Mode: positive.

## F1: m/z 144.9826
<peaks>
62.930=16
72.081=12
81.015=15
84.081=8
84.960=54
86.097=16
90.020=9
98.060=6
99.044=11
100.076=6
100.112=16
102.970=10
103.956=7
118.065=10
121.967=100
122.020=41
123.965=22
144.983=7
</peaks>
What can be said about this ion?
Likely inorganic or metal-containing ion. A better scan would help confirm this. Confidence 0.78. Retention time: 1.1 min.

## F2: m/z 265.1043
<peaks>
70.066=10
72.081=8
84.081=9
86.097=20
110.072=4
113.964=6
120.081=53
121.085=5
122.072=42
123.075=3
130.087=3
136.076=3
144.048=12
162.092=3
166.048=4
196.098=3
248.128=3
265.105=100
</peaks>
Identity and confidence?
Tentative formulas, best first: C10H13N6O3+ (score 0.68, explains 73%). The first would be C10H12N6O3 as [M+H]+. Under C10H13N6O3+: fragment formulas: 122.072 C6H8N3+, 110.072 C5H8N3+, 84.081 C5H10N+, 72.081 C4H10N+, 70.066 C4H8N+. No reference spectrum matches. Retention time: 1.4 min.

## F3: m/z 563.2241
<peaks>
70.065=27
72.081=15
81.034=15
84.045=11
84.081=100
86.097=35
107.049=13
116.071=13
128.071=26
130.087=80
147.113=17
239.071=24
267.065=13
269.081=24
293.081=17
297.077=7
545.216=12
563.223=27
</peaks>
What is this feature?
Ion C27H35N2O11+, likely [M+H]+ of C27H34N2O11; structure open. Confidence 0.70. Retention time: 1.3 min.
Fragment ions: 70.065 = C4H8N+; 72.081 = C4H10N+; 81.034 = C5H5O+; 84.045 = C4H6NO+; 84.081 = C5H10N+; 86.097 = C5H12N+; 107.049 = C7H7O+; 116.071 = C5H10NO2+; 128.071 = C6H10NO2+; 130.087 = C6H12NO2+; 147.113 = C6H15N2O2+; 239.071 = C15H11O3+; 267.065 = C16H11O4+; 269.081 = C16H13O4+; 293.081 = C18H13O4+; 297.077 = C17H13O5+; 545.216 = C27H33N2O10+ (H2O lost); 563.223 = C27H35N2O11+ precursor

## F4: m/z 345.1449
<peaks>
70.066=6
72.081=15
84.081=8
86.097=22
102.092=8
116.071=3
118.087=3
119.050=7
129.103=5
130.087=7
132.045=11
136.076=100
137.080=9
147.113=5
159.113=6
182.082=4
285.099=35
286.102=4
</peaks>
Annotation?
[M+H]+ of C18H20N2O5; a weak lead is Tyr-Tyr, NC(Cc1ccc(O)cc1)C(=O)NC(Cc1ccc(O)cc1)C(=O)O or something close to it. Class: Carboxylic acids and derivatives. Confidence 0.66. Retention time: 1.1 min.
Fragment ions: 70.066 = C4H8N+; 72.081 = C4H10N+; 84.081 = C5H10N+; 86.097 = C5H12N+; 102.092 = C5H12NO+; 119.050 = C8H7O+; 129.103 = C6H13N2O+; 130.087 = C6H12NO2+; 132.045 = C8H6NO+; 136.076 = C8H10NO+; 147.113 = C6H15N2O2+; 159.113 = C7H15N2O2+; 182.082 = C9H12NO3+
Possible structures for C18H20N2O5 [M+H]+ (probability): Tyr-Tyr, NC(Cc1ccc(O)cc1)C(=O)NC(Cc1ccc(O)cc1)C(=O)O: 0.66; other: 0.34

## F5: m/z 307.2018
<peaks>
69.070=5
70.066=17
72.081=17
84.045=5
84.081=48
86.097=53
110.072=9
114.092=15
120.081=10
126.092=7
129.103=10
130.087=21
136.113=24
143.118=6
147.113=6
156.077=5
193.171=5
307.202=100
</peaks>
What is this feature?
Best ion formula, uncertain: C17H27N2O3+. Confidence 0.53. Retention time: 1.4 min.
Fragment ions: 69.070 = C5H9+; 70.066 = C4H8N+; 72.081 = C4H10N+; 84.045 = C4H6NO+; 84.081 = C5H10N+; 86.097 = C5H12N+; 114.092 = C6H12NO+; 120.081 = C8H10N+; 126.092 = C7H12NO+; 129.103 = C6H13N2O+; 130.087 = C6H12NO2+; 136.113 = C9H14N+; 143.118 = C7H15N2O+; 147.113 = C6H15N2O2+; 193.171 = C12H21N2+; 307.202 = C17H27N2O3+ precursor
Possible structures for C17H26N2O3 [M+H]+ (probability): CC(=O)NC(CCCCNCCCc1ccccc1)C(=O)O (in silico): 0.10; other: 0.90

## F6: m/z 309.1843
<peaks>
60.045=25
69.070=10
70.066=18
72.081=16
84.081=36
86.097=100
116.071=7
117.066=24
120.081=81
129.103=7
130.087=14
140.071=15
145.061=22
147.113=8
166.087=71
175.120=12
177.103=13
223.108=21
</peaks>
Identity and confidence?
Small ions: 147.113 C6H15N2O2+, 130.087 C6H12NO2+, 129.103 C6H13N2O+, 120.081 C8H10N+, 117.066 C4H9N2O2+, 116.071 C5H10NO2+, 86.097 C5H12N+, 84.081 C5H10N+, 72.081 C4H10N+, 70.066 C4H8N+, 69.070 C5H9+, 60.045 C2H6NO+. Commonly read as 120.081 (phenylalanine immonium), 86.097 (leucine or isoleucine immonium), 84.081 (lysine or pipecolate immonium), though other structures fit. Tentative formulas, best first: C13H29N2O4S+ (score 0.30, explains 89%). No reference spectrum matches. Retention time: 1.1 min.

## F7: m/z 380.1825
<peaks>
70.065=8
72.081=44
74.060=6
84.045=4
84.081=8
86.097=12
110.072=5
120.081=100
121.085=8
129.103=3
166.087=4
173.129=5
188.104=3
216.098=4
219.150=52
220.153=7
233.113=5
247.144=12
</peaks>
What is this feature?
[M+H]+ of C18H25N3O6; a weak lead is Val-Phe-Asp, CC(C)C(N)C(=O)NC(Cc1ccccc1)C(=O)NC(CC(=O)O)C(=O)O or something close to it. Class: Polypeptides. Confidence 0.61. Retention time: 1.3 min.
Fragment ions: 70.065 = C4H8N+; 72.081 = C4H10N+; 74.060 = C3H8NO+; 84.081 = C5H10N+; 86.097 = C5H12N+; 110.072 = C5H8N3+; 120.081 = C8H10N+; 166.087 = C9H12NO2+; 173.129 = C8H17N2O2+; 219.150 = C13H19N2O+; 233.113 = C9H17N2O5+; 247.144 = C14H19N2O2+
Possible structures for C18H25N3O6 [M+H]+ (probability): Val-Phe-Asp, CC(C)C(N)C(=O)NC(Cc1ccccc1)C(=O)NC(CC(=O)O)C(=O)O: 0.61; other: 0.39

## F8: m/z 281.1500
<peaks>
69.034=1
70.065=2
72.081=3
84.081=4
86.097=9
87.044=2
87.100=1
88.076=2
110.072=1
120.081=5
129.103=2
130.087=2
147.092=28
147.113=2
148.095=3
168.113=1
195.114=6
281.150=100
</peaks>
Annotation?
Best ion formula, uncertain: C14H21N2O4+. Confidence 0.82. Retention time: 1.4 min.
Fragment ions: 70.065 = C4H8N+; 72.081 = C4H10N+; 84.081 = C5H10N+; 86.097 = C5H12N+; 87.044 = C4H7O2+; 88.076 = C4H10NO+; 120.081 = C8H10N+; 129.103 = C6H13N2O+; 130.087 = C6H12NO2+; 147.092 = C9H11N2+; 147.113 = C6H15N2O2+; 195.114 = C10H15N2O2+ (C4H6O2 lost); 281.150 = C14H21N2O4+ precursor

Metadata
Source: Mus musculus
Acquired on: Q-Exactive
This injection: material: feces
Study: assorted dataset
Keywords: hypoxia atherosclerosis sleep apnea
Repository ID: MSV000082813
